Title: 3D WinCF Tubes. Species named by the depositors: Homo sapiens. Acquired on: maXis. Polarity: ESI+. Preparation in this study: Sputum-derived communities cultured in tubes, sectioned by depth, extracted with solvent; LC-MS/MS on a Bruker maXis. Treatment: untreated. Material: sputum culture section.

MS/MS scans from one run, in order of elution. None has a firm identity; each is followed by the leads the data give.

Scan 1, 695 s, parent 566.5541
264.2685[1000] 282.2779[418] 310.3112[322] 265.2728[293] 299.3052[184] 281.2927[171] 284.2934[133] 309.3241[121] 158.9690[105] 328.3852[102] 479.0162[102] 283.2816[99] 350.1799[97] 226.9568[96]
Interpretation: Tentatively the lipid Cer 36:1;O2 (C36H71NO3, [M+H]+). (p = 0.57).
Fragment ions: 264.2685: C18H34N+ | 282.2779: C18H36NO+ | 284.2934: C18H38NO+ | 310.3112: C20H40NO+

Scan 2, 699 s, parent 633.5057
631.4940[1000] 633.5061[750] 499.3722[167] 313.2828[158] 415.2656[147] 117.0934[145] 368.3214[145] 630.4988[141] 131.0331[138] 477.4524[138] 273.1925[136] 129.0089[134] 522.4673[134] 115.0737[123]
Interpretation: Best ion formula, uncertain: C34H69N2O8+. This scan alone may not settle the call.

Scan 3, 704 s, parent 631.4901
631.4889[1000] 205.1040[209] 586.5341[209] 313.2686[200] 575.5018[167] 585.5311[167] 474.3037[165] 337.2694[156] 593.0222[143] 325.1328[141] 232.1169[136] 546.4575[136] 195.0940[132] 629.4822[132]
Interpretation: Best ion formula, uncertain: C39H67O6+. This scan alone may not settle the call. Much of the strong signal is not assigned to this ion.

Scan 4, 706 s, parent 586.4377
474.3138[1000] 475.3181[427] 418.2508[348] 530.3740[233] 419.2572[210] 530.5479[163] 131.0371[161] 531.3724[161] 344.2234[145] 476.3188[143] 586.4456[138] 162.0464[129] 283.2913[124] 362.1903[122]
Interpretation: Best ion formula, uncertain: C38H56N3O2+. This scan alone may not settle the call. (p = 0.73).
Fragment ions: 418.2508: C26H32N3O2+ (C12H24 lost) | 474.3138: C30H40N3O2+ (C8H16 lost) | 530.3740: C34H48N3O2+ (C4H8 lost)

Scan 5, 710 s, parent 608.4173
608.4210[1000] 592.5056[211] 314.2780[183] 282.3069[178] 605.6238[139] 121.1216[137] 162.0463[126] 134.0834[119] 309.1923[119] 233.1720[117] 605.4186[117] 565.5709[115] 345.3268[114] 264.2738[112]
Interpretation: Best ion formula, uncertain: C38H55N3NaO2+. This ion alone may not settle the call.

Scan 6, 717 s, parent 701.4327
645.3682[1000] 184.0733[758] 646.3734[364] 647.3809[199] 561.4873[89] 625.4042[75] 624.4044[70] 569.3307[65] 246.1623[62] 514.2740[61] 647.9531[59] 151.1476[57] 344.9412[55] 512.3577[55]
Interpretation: Neutral losses: C4H8 to 645.3682. By mass alone: 151.1476 C11H19+. Candidate ion formulas, none certain: C37H62N2NaO9+ (score 0.11, explains 82%).

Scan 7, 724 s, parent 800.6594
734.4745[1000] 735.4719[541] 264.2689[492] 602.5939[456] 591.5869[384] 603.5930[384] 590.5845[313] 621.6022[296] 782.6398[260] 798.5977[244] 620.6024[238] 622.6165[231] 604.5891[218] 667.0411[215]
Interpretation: Best ion formula, uncertain: C46H90NO9+.

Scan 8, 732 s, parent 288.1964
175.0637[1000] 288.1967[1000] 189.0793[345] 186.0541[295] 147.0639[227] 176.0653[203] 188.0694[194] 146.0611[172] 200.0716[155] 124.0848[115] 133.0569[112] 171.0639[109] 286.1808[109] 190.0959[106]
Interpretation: The ion is C18H26NO2+.

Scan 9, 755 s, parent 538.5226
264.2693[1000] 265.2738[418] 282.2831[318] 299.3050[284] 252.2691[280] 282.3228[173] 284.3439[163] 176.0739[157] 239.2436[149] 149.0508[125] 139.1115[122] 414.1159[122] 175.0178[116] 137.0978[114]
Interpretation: Tentatively the lipid Cer 34:1;O2 (C34H67NO3, [M+H]+).

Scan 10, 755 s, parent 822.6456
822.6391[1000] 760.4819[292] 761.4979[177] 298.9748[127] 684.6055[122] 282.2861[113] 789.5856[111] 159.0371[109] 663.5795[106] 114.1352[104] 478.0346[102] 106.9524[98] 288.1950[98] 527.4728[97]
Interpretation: Best ion formula, uncertain: C48H88NO9+. This ion alone may not settle the call.

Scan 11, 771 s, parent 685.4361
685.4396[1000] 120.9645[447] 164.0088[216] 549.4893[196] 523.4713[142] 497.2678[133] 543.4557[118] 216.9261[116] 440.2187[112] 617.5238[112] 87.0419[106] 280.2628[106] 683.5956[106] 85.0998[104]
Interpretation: The ion is C42H63NaO4P+. This ion alone may not settle the call.

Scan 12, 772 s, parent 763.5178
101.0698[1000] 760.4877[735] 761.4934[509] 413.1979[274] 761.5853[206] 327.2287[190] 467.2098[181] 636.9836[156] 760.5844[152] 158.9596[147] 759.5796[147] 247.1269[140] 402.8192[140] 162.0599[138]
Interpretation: Best ion formula, uncertain: C42H77NaO8P+. This ion alone may not settle the call. Much of the strong signal is not assigned to this ion.

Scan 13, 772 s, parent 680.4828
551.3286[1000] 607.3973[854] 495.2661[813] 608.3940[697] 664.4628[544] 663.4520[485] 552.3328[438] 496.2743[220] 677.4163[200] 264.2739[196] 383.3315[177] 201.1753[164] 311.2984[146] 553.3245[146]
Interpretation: [M+NH4]+ of C42H63O4P, probably Tris(2,4-di-tert-butylphenyl)phosphate, CC(C)(C)c1ccc(OP(=O)(Oc2ccc(C(C)(C)C)cc2C(C)(C)C)Oc2ccc(C(C)(C)C)cc2C(C)(C)C)c(C(C)(C)C)c1. Class: Organic phosphoric acids and derivatives. This scan alone may not settle the call. (p = 0.73).
Fragment ions: 383.3315: C27H43O+ | 495.2661: C30H40O4P+ (C12H27N lost) | 551.3286: C34H48O4P+ (C8H19N lost) | 663.4520: C42H64O4P+ (NH3 lost)
Candidates for C42H63O4P [M+NH4]+, with the chance of each: Tris(2,4-di-tert-butylphenyl)phosphate, CC(C)(C)c1ccc(OP(=O)(Oc2ccc(C(C)(C)C)cc2C(C)(C)C)Oc2ccc(C(C)(C)C)cc2C(C)(C)C)c(C(C)(C)C)c1 (0.73) | not listed (0.27)

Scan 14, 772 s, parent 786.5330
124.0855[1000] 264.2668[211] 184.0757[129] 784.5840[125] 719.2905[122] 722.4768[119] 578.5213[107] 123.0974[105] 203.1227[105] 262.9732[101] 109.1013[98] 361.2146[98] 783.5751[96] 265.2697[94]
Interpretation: By mass alone: 109.1013 C8H13+.

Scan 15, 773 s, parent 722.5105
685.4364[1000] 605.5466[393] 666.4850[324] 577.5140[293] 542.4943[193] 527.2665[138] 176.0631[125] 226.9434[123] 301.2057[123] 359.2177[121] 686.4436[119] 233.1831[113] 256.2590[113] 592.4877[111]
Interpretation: Best ion formula, uncertain: C39H74NNaO7P+. This ion alone may not settle the call.

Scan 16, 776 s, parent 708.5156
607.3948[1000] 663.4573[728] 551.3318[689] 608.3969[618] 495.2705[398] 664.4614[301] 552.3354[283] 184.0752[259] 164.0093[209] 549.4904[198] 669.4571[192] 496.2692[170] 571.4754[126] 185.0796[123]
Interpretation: Neutral losses: C2H7N to 663.4573. Candidate ion formulas, none certain: C37H75NO9P+ (score 0.44, explains 88%).

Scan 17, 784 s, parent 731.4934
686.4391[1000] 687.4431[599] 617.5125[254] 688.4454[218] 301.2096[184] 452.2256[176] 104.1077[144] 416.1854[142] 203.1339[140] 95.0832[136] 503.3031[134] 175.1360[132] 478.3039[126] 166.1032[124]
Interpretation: By mass alone: 104.1077 C5H14NO+.

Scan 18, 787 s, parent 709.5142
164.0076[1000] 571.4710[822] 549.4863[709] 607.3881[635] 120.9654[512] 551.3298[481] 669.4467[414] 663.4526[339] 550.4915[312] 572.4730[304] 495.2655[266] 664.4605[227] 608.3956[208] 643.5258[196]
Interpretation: Not annotated.

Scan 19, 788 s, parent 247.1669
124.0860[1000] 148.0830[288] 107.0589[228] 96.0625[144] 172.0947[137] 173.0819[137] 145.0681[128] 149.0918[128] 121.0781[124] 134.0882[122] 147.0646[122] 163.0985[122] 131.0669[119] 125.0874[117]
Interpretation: Best ion formula, uncertain: C12H19N6+. This scan alone may not settle the call. Much of the strong signal is not assigned to this ion.

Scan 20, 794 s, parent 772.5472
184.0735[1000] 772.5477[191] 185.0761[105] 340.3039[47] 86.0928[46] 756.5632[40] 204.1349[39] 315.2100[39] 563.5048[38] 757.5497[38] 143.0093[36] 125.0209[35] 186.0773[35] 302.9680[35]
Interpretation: Tentatively the lipid PC 34:3;O (C42H78NO9P, [M+H]+). (p = 0.64)
